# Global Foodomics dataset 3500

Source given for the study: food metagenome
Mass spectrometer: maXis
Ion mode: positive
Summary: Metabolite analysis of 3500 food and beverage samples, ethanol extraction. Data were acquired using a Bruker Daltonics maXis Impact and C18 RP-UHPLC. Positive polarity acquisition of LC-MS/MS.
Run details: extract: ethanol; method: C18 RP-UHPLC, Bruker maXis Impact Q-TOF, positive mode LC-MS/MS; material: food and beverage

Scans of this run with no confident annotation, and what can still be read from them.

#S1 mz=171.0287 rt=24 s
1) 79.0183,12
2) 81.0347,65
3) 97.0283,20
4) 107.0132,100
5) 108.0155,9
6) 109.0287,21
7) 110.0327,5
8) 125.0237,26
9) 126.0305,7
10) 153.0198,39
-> [M+H]+ of C7H6O5; best candidate, uncertain: Gallic acid, O=C(O)c1cc(O)c(O)c(O)c1. Likely class: Benzene and substituted derivatives.
Peak assignments: 125.0237 C6H5O3+ (loss of CH2O2); 109.0287 C6H5O2+ (loss of CH2O3); 97.0283 C5H5O2+ (loss of C2H2O3); 79.0183 C5H3O+ (loss of C2H4O4)
Ranked candidates for C7H6O5 [M+H]+: 63% Gallic acid, O=C(O)c1cc(O)c(O)c(O)c1; 6% 7-oxabicyclo[4.2.0]octa-1(6),2,4-triene-4,5,8,8-tetrol, Oc1ccc2c(c1O)OC2(O)O; 31% none of these

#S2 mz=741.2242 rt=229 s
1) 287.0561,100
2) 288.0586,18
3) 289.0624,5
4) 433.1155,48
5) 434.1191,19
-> Tentatively CC1OC(Oc2c(-c3ccc(O)cc3)oc3cc(OC4OC(CO)C(O)C(O)C4OC4OC(C)C(O)C(O)C4O)cc(O)c3c2=O)C(O)C(O)C1O or a related isomer (C33H40O19, [M+H]+). Likely class: Flavonoids.
Peak assignments: 433.1155 C14H25O15+; 287.0561 C15H11O6+
Ranked candidates for C33H40O19 [M+H]+: 13% CC1OC(Oc2cc(O)c3c(=O)c(OC4OC(C)C(O)C(O)C4OC4OC(CO)C(O)C(O)C4O)c(-c4ccc(O)cc4)oc3c2)C(O)C(O)C1O; 13% CC1OC(Oc2cc(O)c3c(=O)c(OC4OC(C)C(OC5OC(CO)C(O)C(O)C5O)C(O)C4O)c(-c4ccc(O)cc4)oc3c2)C(O)C(O)C1O; 8% Kaempferol-3-Glucoside-2''-Rhamnoside-7-Rhamnoside, CC1OC(Oc2cc(O)c3c(=O)c(OC4OC(CO)C(O)C(O)C4OC4OC(C)C(O)C(O)C4O)c(-c4ccc(O)cc4)oc3c2)C(O)C(O)C1O; 8% CC1OC(Oc2c(-c3ccc(O)cc3)oc3cc(OC4OC(CO)C(O)C(O)C4OC4OC(C)C(O)C(O)C4O)cc(O)c3c2=O)C(O)C(O)C1O; 58% none of these

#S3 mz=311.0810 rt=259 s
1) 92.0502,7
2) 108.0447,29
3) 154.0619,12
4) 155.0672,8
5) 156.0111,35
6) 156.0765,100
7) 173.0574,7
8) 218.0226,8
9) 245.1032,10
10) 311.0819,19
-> Likely Sulfadimethoxine, COc1cc(NS(=O)(=O)c2ccc(N)cc2)nc(OC)n1 (C12H14N4O4S, [M+H]+). Likely class: Benzene and substituted derivatives.
Peak assignments: 311.0819 C12H15N4O4S+ (precursor); 245.1032 C12H13N4O2+ (loss of H2O2S); 218.0226 C6H8N3O4S+ (*S(=O)(=O)Nc1cc(OC)nc(OC)n1); 156.0765 C6H10N3O2+ (*Nc1cc(OC)nc(OC)n1); 156.0111 C6H6NO2S+ (*S(=O)(=O)c1ccc(N)cc1); 154.0619 C8H10O3+•; 108.0447 C6H6NO+; 92.0502 C6H6N+ (*c1ccc(N)cc1)
Ranked candidates for C12H14N4O4S [M+H]+: 79% Sulfadimethoxine, COc1cc(NS(=O)(=O)c2ccc(N)cc2)nc(OC)n1; 9% sulphamoprine, COc1cc(OC)nc(NS(=O)(=O)c2ccc(N)cc2)n1; 5% Sulfadoxine, COc1ncnc(NS(=O)(=O)c2ccc(N)cc2)c1OC; 7% none of these

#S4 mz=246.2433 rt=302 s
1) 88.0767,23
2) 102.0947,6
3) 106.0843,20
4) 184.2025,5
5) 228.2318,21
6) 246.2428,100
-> The ion is C14H32NO2+. This scan alone may not settle the call.

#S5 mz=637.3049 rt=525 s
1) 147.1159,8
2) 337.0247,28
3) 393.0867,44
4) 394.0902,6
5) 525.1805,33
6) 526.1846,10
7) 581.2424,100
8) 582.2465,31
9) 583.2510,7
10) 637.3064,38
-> Best ion formula, uncertain: C33H51O8P2+.
Peak assignments: 637.3064 C33H51O8P2+ (precursor); 581.2424 C29H43O8P2+ (loss of C4H8); 525.1805 C25H35O8P2+ (loss of C8H16); 393.0867 C15H23O8P2+; 147.1159 C11H15+

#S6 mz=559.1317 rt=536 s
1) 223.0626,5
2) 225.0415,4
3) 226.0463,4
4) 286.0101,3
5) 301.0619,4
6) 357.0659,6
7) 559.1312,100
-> Reads as siloxane background ion. This scan alone may not settle the call.

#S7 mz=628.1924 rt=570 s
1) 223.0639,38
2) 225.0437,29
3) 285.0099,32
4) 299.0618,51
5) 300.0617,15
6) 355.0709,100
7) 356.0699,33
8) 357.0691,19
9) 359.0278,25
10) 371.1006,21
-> Reads as siloxane background ion.

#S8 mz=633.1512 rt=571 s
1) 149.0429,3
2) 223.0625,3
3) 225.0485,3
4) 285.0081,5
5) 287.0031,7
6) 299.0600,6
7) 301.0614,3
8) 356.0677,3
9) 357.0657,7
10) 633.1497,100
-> Reads as siloxane background ion. This scan alone may not settle the call.

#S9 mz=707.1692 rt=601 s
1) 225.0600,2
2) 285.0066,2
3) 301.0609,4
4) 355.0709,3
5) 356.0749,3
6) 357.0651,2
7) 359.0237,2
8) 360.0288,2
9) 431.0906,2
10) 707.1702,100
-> Reads as siloxane background ion. This scan alone may not settle the call.

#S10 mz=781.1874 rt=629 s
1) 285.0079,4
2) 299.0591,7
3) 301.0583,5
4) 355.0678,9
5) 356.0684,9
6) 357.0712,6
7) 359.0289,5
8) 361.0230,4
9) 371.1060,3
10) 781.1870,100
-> Reads as siloxane background ion.

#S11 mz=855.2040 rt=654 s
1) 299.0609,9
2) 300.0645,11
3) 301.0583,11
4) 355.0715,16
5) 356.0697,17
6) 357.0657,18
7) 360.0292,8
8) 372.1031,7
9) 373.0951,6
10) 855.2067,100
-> Reads as siloxane background ion.

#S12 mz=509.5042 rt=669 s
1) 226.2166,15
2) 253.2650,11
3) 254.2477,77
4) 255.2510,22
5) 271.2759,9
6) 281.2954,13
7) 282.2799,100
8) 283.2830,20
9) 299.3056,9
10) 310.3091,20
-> Tentatively N-[2-(tetradecanoylamino)ethyl]hexadecanamide, CCCCCCCCCCCCCCCC(=O)NCCNC(=O)CCCCCCCCCCCCC or a related isomer (C32H64N2O2, [M+H]+). Likely class: Fatty Acyls.
Peak assignments: 310.3091 C20H40NO+ (loss of C12H25NO); 299.3056 C18H39N2O+; 282.2799 C18H36NO+; 281.2954 C18H37N2+; 254.2477 C16H32NO+; 253.2650 C16H33N2+; 226.2166 C14H28NO+
Ranked candidates for C32H64N2O2 [M+H]+: 50% N-[2-(tetradecanoylamino)ethyl]hexadecanamide, CCCCCCCCCCCCCCCC(=O)NCCNC(=O)CCCCCCCCCCCCC; 50% none of these

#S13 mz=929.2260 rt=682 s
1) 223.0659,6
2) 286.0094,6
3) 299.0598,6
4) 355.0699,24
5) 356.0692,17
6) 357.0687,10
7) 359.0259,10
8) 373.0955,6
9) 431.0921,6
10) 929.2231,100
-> Reads as siloxane background ion.

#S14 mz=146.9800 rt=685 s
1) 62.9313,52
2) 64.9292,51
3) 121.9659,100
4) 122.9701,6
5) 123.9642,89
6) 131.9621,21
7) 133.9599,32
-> Reads as inorganic or metal-containing ion.

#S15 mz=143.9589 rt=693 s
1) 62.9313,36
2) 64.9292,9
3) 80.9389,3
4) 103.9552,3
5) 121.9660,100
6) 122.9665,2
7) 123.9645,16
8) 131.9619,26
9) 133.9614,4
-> Reads as inorganic or metal-containing ion.

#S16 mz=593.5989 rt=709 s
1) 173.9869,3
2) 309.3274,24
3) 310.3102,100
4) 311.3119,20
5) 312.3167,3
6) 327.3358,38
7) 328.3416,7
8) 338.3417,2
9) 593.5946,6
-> Likely CCCCCCCCCCCCCCCCCC(=O)NCCNC(=O)CCCCCCCCCCCCCCCCC or a close isomer (C38H76N2O2, [M+H]+).
Peak assignments: 593.5946 C38H77N2O2+ (precursor); 327.3358 C20H43N2O+; 310.3102 C20H40NO+; 309.3274 C20H41N2+
Ranked candidates for C38H76N2O2 [M+H]+: 75% CCCCCCCCCCCCCCCCCC(=O)NCCNC(=O)CCCCCCCCCCCCCCCCC; 25% none of these

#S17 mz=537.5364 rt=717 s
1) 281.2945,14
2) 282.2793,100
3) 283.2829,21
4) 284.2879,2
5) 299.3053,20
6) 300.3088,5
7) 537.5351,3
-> Tentatively N-[2-(hexadecanoylamino)ethyl]hexadecanamide, CCCCCCCCCCCCCCCC(=O)NCCNC(=O)CCCCCCCCCCCCCCC or a related isomer (C34H68N2O2, [M+H]+). Likely class: Fatty Acyls.
Peak assignments: 537.5351 C34H69N2O2+ (precursor); 299.3053 C18H39N2O+; 282.2793 C18H36NO+; 281.2945 C18H37N2+
Ranked candidates for C34H68N2O2 [M+H]+: 68% N-[2-(hexadecanoylamino)ethyl]hexadecanamide, CCCCCCCCCCCCCCCC(=O)NCCNC(=O)CCCCCCCCCCCCCCC; 32% none of these

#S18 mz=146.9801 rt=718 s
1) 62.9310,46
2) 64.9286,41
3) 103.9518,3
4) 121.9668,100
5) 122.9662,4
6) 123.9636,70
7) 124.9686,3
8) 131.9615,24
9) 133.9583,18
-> Reads as inorganic or metal-containing ion.

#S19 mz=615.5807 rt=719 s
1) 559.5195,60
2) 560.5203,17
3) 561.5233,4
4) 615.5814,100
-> Best ion formula, uncertain: C38H76N2NaO2+. This scan alone may not settle the call.
Peak assignments: 615.5814 C38H76N2NaO2+ (precursor); 559.5195 C34H68N2NaO2+ (loss of C4H8)

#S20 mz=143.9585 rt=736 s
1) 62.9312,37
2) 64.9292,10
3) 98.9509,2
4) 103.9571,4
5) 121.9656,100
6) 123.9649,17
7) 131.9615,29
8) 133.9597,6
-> Reads as inorganic or metal-containing ion.

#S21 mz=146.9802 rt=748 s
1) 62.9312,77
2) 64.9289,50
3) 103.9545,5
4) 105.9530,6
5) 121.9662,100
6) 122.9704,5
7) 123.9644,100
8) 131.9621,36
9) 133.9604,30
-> Reads as inorganic or metal-containing ion.

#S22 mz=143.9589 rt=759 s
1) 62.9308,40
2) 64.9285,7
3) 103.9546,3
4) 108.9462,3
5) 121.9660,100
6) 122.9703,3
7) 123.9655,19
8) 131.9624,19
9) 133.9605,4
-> Reads as inorganic or metal-containing ion.

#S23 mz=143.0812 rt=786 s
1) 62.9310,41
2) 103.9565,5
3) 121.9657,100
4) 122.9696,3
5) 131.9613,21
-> Best ion formula, uncertain: C6H11N2O2+. Some main peaks are unassigned, so the spectrum may be mixed.

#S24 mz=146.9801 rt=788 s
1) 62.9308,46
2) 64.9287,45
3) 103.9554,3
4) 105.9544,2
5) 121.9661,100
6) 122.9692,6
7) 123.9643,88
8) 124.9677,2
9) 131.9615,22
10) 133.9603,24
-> Reads as inorganic or metal-containing ion.

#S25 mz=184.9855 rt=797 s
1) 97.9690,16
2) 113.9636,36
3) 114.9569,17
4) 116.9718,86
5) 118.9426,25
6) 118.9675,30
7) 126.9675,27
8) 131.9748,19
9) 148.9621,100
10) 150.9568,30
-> Reads as inorganic or metal-containing ion.

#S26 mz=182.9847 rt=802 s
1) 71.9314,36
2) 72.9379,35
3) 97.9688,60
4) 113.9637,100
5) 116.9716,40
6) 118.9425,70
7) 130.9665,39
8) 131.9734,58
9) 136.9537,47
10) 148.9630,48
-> Reads as inorganic or metal-containing ion.

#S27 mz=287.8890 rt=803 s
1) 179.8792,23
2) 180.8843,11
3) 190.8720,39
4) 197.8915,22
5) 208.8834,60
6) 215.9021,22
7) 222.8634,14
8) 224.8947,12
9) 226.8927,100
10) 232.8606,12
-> Reads as inorganic or metal-containing ion.

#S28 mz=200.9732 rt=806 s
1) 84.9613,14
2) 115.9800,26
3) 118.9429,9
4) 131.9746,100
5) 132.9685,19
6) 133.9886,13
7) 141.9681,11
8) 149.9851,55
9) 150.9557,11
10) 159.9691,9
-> Reads as inorganic or metal-containing ion.
